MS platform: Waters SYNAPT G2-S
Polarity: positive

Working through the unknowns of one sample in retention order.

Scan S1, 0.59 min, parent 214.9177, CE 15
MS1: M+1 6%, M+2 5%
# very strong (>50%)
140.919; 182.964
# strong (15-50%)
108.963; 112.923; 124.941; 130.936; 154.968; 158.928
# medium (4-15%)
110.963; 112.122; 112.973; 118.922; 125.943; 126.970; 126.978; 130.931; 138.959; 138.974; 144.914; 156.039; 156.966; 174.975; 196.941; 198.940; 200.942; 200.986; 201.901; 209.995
Likely inorganic or metal-containing ion.

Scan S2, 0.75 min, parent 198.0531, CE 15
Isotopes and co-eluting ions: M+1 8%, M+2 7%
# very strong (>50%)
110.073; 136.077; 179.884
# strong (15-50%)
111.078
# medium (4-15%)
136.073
Ion formula C7H13KNO3+; adduct and structure open. Another ion of the same compound would help confirm this. Much of the strong signal is not assigned to this ion.

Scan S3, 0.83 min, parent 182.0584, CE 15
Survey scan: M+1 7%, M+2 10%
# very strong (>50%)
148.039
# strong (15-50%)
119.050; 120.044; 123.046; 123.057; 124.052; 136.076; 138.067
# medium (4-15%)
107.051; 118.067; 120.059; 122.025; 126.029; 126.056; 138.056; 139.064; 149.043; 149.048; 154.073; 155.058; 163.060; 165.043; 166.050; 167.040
Ion formula C7H13KNO2+; adduct and structure open. Another ion of the same compound would help confirm this. Much of the strong signal is not assigned to this ion.

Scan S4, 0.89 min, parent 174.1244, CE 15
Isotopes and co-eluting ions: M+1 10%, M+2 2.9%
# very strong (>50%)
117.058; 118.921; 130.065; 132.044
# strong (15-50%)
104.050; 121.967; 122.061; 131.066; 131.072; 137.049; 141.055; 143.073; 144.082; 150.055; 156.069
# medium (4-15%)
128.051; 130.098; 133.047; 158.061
No confident match or formula.

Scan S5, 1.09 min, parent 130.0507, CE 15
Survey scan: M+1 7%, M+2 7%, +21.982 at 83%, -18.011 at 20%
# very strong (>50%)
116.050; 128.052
Best ion formula, uncertain: C5H8NO3+. Possibly formed in the source. Much of the strong signal is not assigned to this ion.

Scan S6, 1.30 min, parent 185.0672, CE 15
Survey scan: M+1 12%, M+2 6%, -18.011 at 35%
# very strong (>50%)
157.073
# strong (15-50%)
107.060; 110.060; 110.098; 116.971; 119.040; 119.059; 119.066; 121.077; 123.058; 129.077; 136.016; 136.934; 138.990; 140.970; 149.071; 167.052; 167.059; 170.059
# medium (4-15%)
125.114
Ion formula C6H9N4O3+; adduct and structure open. Another ion of the same compound would help confirm this. Much of the strong signal is not assigned to this ion.

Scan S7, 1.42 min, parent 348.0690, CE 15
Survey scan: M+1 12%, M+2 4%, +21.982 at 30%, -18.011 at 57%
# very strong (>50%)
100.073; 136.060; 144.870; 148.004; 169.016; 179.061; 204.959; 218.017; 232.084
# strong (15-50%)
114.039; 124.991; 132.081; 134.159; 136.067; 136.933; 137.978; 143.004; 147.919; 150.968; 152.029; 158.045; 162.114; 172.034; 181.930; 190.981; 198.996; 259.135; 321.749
Best ion formula, uncertain: C14H15NNaO8+. Another ion of the same compound would help confirm this. Much of the strong signal is not assigned to this ion.

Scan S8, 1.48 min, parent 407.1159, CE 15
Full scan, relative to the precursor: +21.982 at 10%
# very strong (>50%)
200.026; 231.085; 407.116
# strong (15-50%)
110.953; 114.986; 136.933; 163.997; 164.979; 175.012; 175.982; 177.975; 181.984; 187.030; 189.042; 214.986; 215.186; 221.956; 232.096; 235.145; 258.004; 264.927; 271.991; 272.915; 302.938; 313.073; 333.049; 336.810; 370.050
Best ion formula, uncertain: C14H24NaO12+. This scan alone may not settle the call. Much of the strong signal is not assigned to this ion.

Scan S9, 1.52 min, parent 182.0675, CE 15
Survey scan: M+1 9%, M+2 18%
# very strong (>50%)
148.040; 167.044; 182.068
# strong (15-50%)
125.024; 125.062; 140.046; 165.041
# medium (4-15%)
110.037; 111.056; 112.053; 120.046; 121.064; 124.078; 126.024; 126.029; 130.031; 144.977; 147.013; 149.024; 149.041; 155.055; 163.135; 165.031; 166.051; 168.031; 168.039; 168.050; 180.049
Ion C6H8N5O2+, likely [M+H]+ of C6H7N5O2; structure open. This scan alone may not settle the call.
Peak formulas, by exact mass: 182.068 precursor | 168.050 C5H6N5O2+ loss of CH2 | 165.041 C6H5N4O2+ loss of NH3 | 155.055 C5H7N4O2+ loss of HCN | 140.046 C5H6N3O2+ loss of CH2N2 | 111.056 C5H7N2O+ loss of CHN3O

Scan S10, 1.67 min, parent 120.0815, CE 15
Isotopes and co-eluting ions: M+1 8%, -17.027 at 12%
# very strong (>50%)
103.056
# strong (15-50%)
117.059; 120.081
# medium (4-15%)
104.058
Ion formula C8H10N+; adduct and structure open. This scan alone may not settle the call.

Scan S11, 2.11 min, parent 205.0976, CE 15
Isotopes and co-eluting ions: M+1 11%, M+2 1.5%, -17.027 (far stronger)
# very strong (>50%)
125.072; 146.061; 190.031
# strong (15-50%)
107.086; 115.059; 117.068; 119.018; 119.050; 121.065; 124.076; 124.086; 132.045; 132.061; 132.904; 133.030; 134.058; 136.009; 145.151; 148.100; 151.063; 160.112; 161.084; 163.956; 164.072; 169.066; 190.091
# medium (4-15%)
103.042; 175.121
Best ion formula, uncertain: C11H13N2O2+. Much of the strong signal is not assigned to this ion.

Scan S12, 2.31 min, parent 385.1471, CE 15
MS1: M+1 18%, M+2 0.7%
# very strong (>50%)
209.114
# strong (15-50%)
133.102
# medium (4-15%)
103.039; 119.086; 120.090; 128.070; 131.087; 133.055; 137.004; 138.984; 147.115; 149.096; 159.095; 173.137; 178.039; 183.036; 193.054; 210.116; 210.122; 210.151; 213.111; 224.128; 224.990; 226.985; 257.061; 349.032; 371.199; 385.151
Best ion formula, uncertain: C16H26NaO9+. This scan alone may not settle the call.
Peak formulas, by exact mass: 385.151 precursor | 209.114 C10H18NaO3+ loss of C6H8O6 | 149.096 C10H13O+ | 133.102 C10H13+ | 119.086 C9H11+ | 103.039 C4H7O3+

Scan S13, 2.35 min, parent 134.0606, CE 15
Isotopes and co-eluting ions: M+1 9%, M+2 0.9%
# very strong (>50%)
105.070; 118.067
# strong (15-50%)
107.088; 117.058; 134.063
Ion formula C8H8NO+; adduct and structure open. This scan alone may not settle the call. Much of the strong signal is not assigned to this ion.

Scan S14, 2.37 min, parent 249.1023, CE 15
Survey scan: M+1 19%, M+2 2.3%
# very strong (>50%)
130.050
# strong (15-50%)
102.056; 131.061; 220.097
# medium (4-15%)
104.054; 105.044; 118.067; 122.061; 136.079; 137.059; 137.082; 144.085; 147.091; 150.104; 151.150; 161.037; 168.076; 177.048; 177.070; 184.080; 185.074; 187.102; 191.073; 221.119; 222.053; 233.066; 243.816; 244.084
Ion formula C16H13N2O+; adduct and structure open. This scan alone may not settle the call. Much of the strong signal is not assigned to this ion.

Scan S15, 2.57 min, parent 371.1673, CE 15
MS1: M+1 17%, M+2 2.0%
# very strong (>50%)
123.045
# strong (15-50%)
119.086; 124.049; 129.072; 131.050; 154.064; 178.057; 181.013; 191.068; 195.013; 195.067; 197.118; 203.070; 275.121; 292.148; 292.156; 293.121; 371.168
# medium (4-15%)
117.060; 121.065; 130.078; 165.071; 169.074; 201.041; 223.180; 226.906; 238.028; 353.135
Neutral losses: C6H6 to 293.121. Fragments with one fitting formula: 123.045 C7H7O2+, 119.086 C9H11+.

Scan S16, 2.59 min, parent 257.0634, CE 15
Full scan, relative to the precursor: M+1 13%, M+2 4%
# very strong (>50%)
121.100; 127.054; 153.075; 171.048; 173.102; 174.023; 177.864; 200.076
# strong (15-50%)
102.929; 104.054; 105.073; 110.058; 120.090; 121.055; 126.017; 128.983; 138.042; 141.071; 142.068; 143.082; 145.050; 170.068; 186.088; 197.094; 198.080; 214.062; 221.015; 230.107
Fragments with one fitting formula: 173.102 C6H13N4O2+, 141.071 C11H9+.

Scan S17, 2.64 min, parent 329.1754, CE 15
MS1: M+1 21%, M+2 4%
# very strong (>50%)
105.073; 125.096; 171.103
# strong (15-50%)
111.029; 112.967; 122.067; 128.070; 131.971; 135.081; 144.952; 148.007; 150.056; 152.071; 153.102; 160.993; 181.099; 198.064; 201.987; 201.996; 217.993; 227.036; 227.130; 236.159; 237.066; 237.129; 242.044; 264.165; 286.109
Best ion formula, uncertain: C20H25O4+. This scan alone may not settle the call. Much of the strong signal is not assigned to this ion.

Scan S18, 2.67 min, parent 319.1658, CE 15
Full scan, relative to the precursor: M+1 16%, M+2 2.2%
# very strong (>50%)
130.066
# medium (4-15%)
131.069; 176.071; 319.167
Tentatively C[N+](C)(C)CC(CC(=O)[O-])OC(=O)Cc1c[nH]c2ccccc12 (C17H22N2O4, [M+H]+). Class: Indoles and derivatives.
Peak formulas, by exact mass: 319.167 precursor | 176.071 C10H10NO2+ loss of C7H13NO2 | 130.066 C9H8N+ loss of C8H15NO4
Chance of each structure for C17H22N2O4 [M+H]+: C[N+](C)(C)CC(CC(=O)[O-])OC(=O)Cc1c[nH]c2ccccc12 0.62 | none of these 0.38

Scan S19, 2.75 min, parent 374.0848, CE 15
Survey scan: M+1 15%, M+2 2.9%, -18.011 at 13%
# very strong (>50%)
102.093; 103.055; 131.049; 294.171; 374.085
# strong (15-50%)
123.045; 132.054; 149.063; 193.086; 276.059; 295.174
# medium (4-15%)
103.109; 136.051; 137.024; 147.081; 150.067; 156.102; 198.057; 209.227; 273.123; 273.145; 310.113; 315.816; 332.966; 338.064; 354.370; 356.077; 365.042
Neutral losses: 2 H2O to 338.064. Fragments with one fitting formula: 103.055 C8H7+.
